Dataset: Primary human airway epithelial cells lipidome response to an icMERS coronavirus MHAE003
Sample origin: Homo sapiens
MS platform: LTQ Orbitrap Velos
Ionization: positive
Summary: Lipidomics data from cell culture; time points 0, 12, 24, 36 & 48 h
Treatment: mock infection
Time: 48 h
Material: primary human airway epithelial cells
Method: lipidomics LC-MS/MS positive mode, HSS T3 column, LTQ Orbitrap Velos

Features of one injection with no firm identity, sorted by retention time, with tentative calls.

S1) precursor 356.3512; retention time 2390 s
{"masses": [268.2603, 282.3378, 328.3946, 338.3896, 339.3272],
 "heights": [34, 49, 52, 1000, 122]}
The ion is C22H46NO2+. Some main peaks are unassigned, so the spectrum may be mixed.

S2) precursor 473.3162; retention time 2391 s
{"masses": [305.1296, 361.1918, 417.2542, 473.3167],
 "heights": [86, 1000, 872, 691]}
Assigned ions: 417.2542 C25H38O3P+, 361.1918 C21H30O3P+, 305.1296 C17H22O3P+. Likely formula C29H45O3P ([M+H]+, ion C29H46O3P+). (p = 0.70).
Structure candidates for C29H45O3P [M+H]+, most likely first: CC(C)(C)c1ccc(OP(C)(=O)Oc2ccc(C(C)(C)C)cc2C(C)(C)C)c(C(C)(C)C)c1: 30%; bis(2,4-ditert-butylphenyl) methyl phosphite, COP(Oc1ccc(C(C)(C)C)cc1C(C)(C)C)Oc1ccc(C(C)(C)C)cc1C(C)(C)C: 11%; Cc1cc(C(C)(C)C)c(OP(O)Oc2ccc(C(C)(C)C)cc2C(C)(C)C)c(C(C)(C)C)c1: 4%; Cc1cc(C(C)(C)C)cc(C(C)(C)C)c1OP(O)Oc1ccc(C(C)(C)C)cc1C(C)(C)C: 3%; other: 52%

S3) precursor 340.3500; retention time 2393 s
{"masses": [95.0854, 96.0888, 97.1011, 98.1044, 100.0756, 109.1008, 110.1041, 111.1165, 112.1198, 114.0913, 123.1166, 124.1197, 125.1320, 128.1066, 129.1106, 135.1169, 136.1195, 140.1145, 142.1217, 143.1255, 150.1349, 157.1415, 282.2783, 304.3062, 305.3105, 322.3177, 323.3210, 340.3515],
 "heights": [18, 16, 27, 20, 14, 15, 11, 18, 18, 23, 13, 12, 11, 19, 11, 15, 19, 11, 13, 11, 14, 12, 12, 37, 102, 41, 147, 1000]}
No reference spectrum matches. No confident formula. Low-mass fragments fit 135.1169 C10H15+, 111.1165 C8H15+, 109.1008 C8H13+, 97.1011 C7H13+, 95.0854 C7H11+.
